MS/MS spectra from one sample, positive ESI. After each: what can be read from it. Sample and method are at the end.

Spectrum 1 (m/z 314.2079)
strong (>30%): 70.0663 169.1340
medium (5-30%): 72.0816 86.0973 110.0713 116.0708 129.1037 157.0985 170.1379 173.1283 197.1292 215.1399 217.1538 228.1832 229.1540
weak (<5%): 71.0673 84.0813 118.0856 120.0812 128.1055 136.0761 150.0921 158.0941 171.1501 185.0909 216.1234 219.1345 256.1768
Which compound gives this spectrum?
Tentatively Pro-Val-Val, CC(C)C(NC(=O)C(NC(=O)C1CCCN1)C(C)C)C(=O)O or a related isomer (C15H27N3O4, [M+H]+). Estimated probability 0.57. Retention time: 1.0 min.
Annotated peaks: 70.0663 C4H8N+; 72.0816 C4H10N+; 86.0973 C5H12N+; 110.0713 C5H8N3+; 116.0708 C5H10NO2+; 120.0812 C8H10N+; 129.1037 C6H13N2O+; 136.0761 C8H10NO+; 157.0985 C7H13N2O2+; 169.1340 C9H17N2O+; 173.1283 C8H17N2O2+; 197.1292 C10H17N2O2+; 215.1399 C10H19N2O3+; 217.1538 C10H21N2O3+; 229.1540 C11H21N2O3+
Ranked candidates for C15H27N3O4 [M+H]+: Pro-Val-Val, CC(C)C(NC(=O)C(NC(=O)C1CCCN1)C(C)C)C(=O)O (0.57); something else (0.43)

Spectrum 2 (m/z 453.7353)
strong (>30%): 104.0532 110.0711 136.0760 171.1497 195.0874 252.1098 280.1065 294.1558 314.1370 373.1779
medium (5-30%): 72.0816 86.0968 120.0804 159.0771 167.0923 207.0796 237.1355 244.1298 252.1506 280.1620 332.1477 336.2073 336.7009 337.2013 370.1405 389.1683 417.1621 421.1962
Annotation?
Fragments with one fitting formula: 86.0968 C5H12N+, 72.0816 C4H10N+. No confident formula. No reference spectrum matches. Retention time: 1.0 min.

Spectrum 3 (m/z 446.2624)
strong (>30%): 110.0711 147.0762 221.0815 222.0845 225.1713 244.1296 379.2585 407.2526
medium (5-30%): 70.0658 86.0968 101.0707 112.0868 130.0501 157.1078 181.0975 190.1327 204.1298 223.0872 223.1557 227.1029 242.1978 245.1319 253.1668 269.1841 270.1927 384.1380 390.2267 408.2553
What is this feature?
Fragments with one fitting formula: 101.0707 C4H9N2O+, 86.0968 C5H12N+, 70.0658 C4H8N+. Candidate ion formulas, none certain: C24H36N3O5+ 0.09. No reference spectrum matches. Retention time: 1.1 min.

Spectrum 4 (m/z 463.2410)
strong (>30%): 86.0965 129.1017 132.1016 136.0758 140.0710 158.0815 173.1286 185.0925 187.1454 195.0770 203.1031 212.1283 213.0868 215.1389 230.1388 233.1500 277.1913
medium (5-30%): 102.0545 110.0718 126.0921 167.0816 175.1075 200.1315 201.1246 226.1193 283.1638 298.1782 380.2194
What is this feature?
Fragments with one fitting formula: 102.0545 C4H8NO2+, 86.0965 C5H12N+. No confident formula. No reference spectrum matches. Retention time: 1.1 min.

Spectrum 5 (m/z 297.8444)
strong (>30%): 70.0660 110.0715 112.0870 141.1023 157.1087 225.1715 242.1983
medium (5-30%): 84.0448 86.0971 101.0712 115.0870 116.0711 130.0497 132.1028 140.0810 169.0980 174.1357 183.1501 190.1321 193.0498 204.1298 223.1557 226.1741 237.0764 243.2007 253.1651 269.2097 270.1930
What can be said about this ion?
Fragments with one fitting formula: 86.0971 C5H12N+, 84.0448 C4H6NO+, 70.0660 C4H8N+. No confident formula. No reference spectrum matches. Retention time: 1.1 min.

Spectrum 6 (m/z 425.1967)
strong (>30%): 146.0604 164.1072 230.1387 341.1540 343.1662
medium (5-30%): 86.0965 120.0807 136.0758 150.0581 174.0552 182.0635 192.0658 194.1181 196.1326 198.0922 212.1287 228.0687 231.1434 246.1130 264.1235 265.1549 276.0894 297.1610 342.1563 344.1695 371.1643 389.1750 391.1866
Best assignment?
Likely calcium adduct ion: CaC16H37N2O6S+. Estimated probability 0.52. Retention time: 1.1 min.

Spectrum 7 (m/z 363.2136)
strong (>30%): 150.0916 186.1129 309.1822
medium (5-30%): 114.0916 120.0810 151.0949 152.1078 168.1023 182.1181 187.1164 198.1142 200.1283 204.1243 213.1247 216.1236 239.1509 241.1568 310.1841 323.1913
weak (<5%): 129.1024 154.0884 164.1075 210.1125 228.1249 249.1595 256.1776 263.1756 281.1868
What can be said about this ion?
Likely formula C16H30N2O7 ([M+H]+, ion C16H31N2O7+). Estimated probability 0.85. Retention time: 1.1 min.
Annotated peaks: 114.0916 C6H12NO+; 120.0810 C8H10N+; 150.0916 C9H12NO+; 152.1078 C9H14NO+; 164.1075 C10H14NO+; 168.1023 C9H14NO2+; 182.1181 C10H16NO2+; 186.1129 C9H16NO3+; 200.1283 C10H18NO3+; 204.1243 C9H18NO4+; 216.1236 C10H18NO4+; 263.1756 C15H23N2O2+; 281.1868 C15H25N2O3+; 309.1822 C16H25N2O4+

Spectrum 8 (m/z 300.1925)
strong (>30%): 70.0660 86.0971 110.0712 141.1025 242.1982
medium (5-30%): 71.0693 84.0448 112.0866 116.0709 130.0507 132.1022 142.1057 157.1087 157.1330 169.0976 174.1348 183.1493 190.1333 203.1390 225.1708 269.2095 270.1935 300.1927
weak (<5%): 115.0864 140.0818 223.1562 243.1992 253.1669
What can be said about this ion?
Likely formula C14H25N3O4 ([M+H]+, ion C14H26N3O4+). Class: Carboxylic acids and derivatives. A better scan would help confirm this. Estimated probability 0.88. Retention time: 1.1 min.
Annotated peaks: 70.0660 C4H8N+; 84.0448 C4H6NO+; 86.0971 C5H12N+; 110.0712 C5H8N3+; 112.0866 C5H10N3+; 115.0864 C5H11N2O+; 116.0709 C5H10NO2+; 130.0507 C5H8NO3+; 132.1022 C6H14NO2+; 140.0818 C6H10N3O+; 141.1025 C7H13N2O+; 157.1330 C8H17N2O+; 169.0976 C8H13N2O2+; 183.1493 C10H19N2O+; 190.1333 C11H16N3+; 203.1390 C9H19N2O3+; 300.1927 C14H26N3O4+ (precursor)
Ranked candidates for C14H25N3O4 [M+H]+: Ala-Ile-Pro, CCC(C)C(NC(=O)C(C)N)C(=O)N1CCCC1C(=O)O (0.41); Ala-Leu-Pro, CC(C)CC(NC(=O)C(C)N)C(=O)N1CCCC1C(=O)O (0.03); Leu-Ala-Pro, CC(C)CC(N)C(=O)NC(C)C(=O)N1CCCC1C(=O)O (0.03); something else (0.53)

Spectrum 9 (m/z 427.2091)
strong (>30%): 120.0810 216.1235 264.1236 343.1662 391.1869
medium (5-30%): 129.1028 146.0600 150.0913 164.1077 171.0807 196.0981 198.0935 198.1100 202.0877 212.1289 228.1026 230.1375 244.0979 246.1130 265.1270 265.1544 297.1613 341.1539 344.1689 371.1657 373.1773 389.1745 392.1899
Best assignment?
Likely formula C20H30N2O8 ([M+H]+, ion C20H31N2O8+). Estimated probability 0.90. Retention time: 1.2 min.
Annotated peaks: 120.0810 C8H10N+; 129.1028 C6H13N2O+; 146.0600 C9H8NO+; 150.0913 C9H12NO+; 164.1077 C10H14NO+; 171.0807 C12H11O+; 196.0981 C10H14NO3+; 198.1100 C10H16NO3+; 202.0877 C12H12NO2+; 212.1289 C11H18NO3+; 216.1235 C10H18NO4+; 228.1026 C14H14NO2+; 230.1375 C11H20NO4+; 246.1130 C14H16NO3+; 264.1236 C14H18NO4+; 265.1544 C14H21N2O3+; 297.1613 C18H21N2O2+; 343.1662 C19H23N2O4+; 371.1657 C18H27O8+; 373.1773 C20H25N2O5+; 391.1869 C20H27N2O6+
Ranked candidates for C20H30N2O8 [M+H]+: CC(C)C(NC(=O)C(Cc1ccccc1)NCC(=O)C(O)C(O)C(O)CO)C(=O)O (in silico) (0.13); something else (0.87)

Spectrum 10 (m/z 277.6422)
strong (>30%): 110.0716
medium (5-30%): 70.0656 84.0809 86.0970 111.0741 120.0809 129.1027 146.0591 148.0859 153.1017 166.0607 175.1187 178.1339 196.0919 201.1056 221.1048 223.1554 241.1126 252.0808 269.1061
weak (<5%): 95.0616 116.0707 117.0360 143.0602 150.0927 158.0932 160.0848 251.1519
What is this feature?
Fragments with one fitting formula: 70.0656 C4H8N+. No confident formula. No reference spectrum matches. Retention time: 1.2 min.

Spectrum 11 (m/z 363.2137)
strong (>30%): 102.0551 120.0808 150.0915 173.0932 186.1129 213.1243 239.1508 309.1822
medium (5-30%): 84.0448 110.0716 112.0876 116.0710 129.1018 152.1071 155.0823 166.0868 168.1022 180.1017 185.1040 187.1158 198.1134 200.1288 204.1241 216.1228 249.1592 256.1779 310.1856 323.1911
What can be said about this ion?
Likely formula C16H30N2O7 ([M+H]+, ion C16H31N2O7+). A better scan would help confirm this. Estimated probability 0.80. Retention time: 1.2 min.
Annotated peaks: 84.0448 C4H6NO+; 102.0551 C4H8NO2+; 116.0710 C5H10NO2+; 120.0808 C8H10N+; 129.1018 C6H13N2O+; 150.0915 C9H12NO+; 152.1071 C9H14NO+; 155.0823 C7H11N2O2+; 166.0868 C9H12NO2+; 168.1022 C9H14NO2+; 173.0932 C7H13N2O3+; 180.1017 C10H14NO2+; 186.1129 C9H16NO3+; 198.1134 C10H16NO3+; 200.1288 C10H18NO3+; 204.1241 C9H18NO4+; 213.1243 C10H17N2O3+; 216.1228 C10H18NO4+; 249.1592 C14H21N2O2+; 309.1822 C16H25N2O4+

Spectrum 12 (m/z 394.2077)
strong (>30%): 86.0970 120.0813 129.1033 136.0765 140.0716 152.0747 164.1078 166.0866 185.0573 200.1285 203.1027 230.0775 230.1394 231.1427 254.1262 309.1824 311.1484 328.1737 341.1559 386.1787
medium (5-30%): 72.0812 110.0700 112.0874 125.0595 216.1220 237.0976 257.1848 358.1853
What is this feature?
Precursor loses 2 H2O to 358.1853. Fragments with one fitting formula: 86.0970 C5H12N+, 72.0812 C4H10N+. No confident formula. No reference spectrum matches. Retention time: 1.2 min.

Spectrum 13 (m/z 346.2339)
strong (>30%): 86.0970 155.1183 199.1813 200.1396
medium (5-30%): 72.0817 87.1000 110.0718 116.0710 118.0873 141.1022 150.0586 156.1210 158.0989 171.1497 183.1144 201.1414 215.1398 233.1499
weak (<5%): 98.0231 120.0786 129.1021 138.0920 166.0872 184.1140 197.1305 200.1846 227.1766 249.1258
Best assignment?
Likely formula C16H31N3O5 ([M+H]+, ion C16H32N3O5+). A better scan would help confirm this. Estimated probability 0.89. Retention time: 1.2 min.
Annotated peaks: 72.0817 C4H10N+; 86.0970 C5H12N+; 98.0231 C4H4NO2+; 110.0718 C5H8N3+; 116.0710 C5H10NO2+; 118.0873 C5H12NO2+; 129.1021 C6H13N2O+; 138.0920 C8H12NO+; 141.1022 C7H13N2O+; 155.1183 C8H15N2O+; 166.0872 C9H12NO2+; 171.1497 C9H19N2O+; 197.1305 C15H17+; 199.1813 C11H23N2O+; 200.1396 C9H18N3O2+; 215.1398 C10H19N2O3+; 233.1499 C10H21N2O4+

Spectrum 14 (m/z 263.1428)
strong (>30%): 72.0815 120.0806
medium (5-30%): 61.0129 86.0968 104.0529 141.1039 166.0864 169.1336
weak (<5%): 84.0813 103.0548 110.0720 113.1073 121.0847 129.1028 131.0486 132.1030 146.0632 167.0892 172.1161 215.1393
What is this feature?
Likely formula C11H22N2O3S ([M+H]+, ion C11H23N2O3S+). Class: Carboxylic acids and derivatives. Estimated probability 0.93. Retention time: 1.2 min.
Annotated peaks: 72.0815 C4H10N+; 86.0968 C5H12N+; 103.0548 C8H7+; 104.0529 C4H10NS+; 120.0806 C8H10N+; 131.0486 C9H7O+; 132.1030 C6H14NO2+; 141.1039 C7H13N2O+; 166.0864 C9H12NO2+; 169.1336 C9H17N2O+; 215.1393 C10H19N2O3+
Ranked candidates for C11H22N2O3S [M+H]+: methionylisoleucine, CCC(C)C(NC(=O)C(N)CCSC)C(=O)O (0.30); something else (0.70)

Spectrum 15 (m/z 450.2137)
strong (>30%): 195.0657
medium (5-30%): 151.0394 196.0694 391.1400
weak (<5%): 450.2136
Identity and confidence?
Likely formula C23H32NO8 ([M]+, ion C23H32NO8+). Class: Benzene and substituted derivatives. Estimated probability 0.85. Retention time: 1.3 min.
Annotated peaks: 151.0394 C8H7O3+; 195.0657 C10H11O4+; 391.1400 C20H23O8+; 450.2136 C23H32NO8+ (precursor)
Ranked candidates for C23H32NO8 [M]+: COc1cc(C(O)C(CO)Oc2ccc(C(=O)OCC[N+](C)(C)C)cc2OC)ccc1O (in silico) (0.20); something else (0.80)

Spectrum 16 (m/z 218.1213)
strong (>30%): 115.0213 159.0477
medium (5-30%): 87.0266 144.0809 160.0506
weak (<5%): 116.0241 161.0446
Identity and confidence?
Precursor loses C3H9N to 159.0477. Candidate ion formulas, none certain: C10H20NO2S+ 0.82. If right, neutral C10H19NO2S, [M+H]+. Assuming C10H20NO2S+: peaks explained: 159.0477 C7H11O2S+, 115.0213 C5H7OS+, 87.0266 C4H7S+. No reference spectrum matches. Retention time: 1.3 min.

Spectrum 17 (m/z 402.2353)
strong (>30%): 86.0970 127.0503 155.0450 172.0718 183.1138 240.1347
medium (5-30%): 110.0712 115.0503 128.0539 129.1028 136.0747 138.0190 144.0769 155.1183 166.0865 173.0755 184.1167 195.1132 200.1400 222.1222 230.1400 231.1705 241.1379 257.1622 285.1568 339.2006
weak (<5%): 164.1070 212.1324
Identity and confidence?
Ion formula probably C17H32N5O6+. A better scan would help confirm this. Estimated probability 0.69. Retention time: 1.3 min.
Annotated peaks: 86.0970 C5H12N+; 110.0712 C5H8N3+; 115.0503 C4H7N2O2+; 127.0503 C5H7N2O2+; 129.1028 C6H13N2O+; 136.0747 C8H10NO+; 138.0190 C6H4NO3+; 144.0769 C5H10N3O2+; 155.0450 C6H7N2O3+; 155.1183 C8H15N2O+; 164.1070 C10H14NO+; 166.0865 C9H12NO2+; 172.0718 C6H10N3O3+; 183.1138 C9H15N2O2+; 195.1132 C10H15N2O2+; 200.1400 C9H18N3O2+; 212.1324 C5H18N5O4+; 222.1222 C11H16N3O2+; 230.1400 C11H20NO4+; 231.1705 C11H23N2O3+; 240.1347 C11H18N3O3+; 285.1568 C12H21N4O4+; 339.2006 C16H27N4O4+

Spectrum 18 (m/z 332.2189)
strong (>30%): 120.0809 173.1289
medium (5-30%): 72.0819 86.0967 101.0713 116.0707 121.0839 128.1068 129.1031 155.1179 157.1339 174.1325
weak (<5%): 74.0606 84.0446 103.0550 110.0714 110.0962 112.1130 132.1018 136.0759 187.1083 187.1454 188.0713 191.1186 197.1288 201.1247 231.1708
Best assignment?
Likely formula C15H29N3O5 ([M+H]+, ion C15H30N3O5+). Estimated probability 0.97. Retention time: 1.4 min.
Annotated peaks: 72.0819 C4H10N+; 74.0606 C3H8NO+; 86.0967 C5H12N+; 101.0713 C4H9N2O+; 116.0707 C5H10NO2+; 120.0809 C8H10N+; 128.1068 C7H14NO+; 129.1031 C6H13N2O+; 155.1179 C8H15N2O+; 157.1339 C8H17N2O+; 173.1289 C8H17N2O2+
Ranked candidates for C15H29N3O5 [M+H]+: Thr-Val-Ile, CCC(C)C(NC(=O)C(NC(=O)C(N)C(C)O)C(C)C)C(=O)O (0.19); Thr-Val-Leu, CC(C)CC(NC(=O)C(NC(=O)C(N)C(C)O)C(C)C)C(=O)O (0.17); something else (0.64)

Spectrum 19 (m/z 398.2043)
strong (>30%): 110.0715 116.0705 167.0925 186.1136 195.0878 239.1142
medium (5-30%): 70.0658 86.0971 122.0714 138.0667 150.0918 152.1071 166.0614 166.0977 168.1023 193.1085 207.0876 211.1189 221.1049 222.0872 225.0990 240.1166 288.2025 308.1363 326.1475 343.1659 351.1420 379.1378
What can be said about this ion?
Fragments with one fitting formula: 116.0705 C5H10NO2+, 86.0971 C5H12N+, 70.0658 C4H8N+. No confident formula. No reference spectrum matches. Retention time: 1.4 min.

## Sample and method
Source given for the study: food metagenome
Mass spectrometer: maXis
Study design: A test dataset of diverse food samples (plant, meat, dairy, fish, processed foods) analysed by untargeted LC-MS/MS for a food ontology and metabolomics workshop. Each run is a different food item; no experimental intervention is designed.
Preparation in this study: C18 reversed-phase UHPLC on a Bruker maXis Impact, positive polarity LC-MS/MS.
Method: maXis Impact C18 RP-UHPLC positive mode
Setting: food
Material: dijon mustard
Study: GFOP CMI workshop test data
